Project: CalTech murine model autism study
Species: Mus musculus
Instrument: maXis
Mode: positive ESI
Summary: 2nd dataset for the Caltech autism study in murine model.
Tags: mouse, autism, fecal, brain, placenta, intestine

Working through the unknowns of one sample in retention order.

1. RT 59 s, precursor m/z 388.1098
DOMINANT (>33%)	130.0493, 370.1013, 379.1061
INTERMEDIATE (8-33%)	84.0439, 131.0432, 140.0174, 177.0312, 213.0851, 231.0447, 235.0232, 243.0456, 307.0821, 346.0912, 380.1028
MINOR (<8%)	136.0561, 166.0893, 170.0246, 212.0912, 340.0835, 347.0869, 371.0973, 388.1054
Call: Formula: undetermined. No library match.

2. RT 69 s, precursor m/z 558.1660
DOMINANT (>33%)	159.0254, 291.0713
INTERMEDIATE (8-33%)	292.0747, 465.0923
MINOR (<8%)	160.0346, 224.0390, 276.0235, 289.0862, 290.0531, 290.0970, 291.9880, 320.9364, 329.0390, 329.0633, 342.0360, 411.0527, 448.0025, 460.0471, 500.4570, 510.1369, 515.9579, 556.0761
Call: Tentative composition C20H32NO17+.
Peak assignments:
  m/z 224.0390 C6H10NO8+
  m/z 289.0862 C19H13O3+
  m/z 291.0713 C11H15O9+
  m/z 411.0527 C17H15O12+

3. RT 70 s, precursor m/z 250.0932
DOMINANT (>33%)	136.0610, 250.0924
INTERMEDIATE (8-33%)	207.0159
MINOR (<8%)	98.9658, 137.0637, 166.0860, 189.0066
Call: Tentative composition C10H12N5O3+. This scan alone may not settle the call.
Peak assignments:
  m/z 136.0610 C5H6N5+
  m/z 250.0924 C10H12N5O3+ precursor
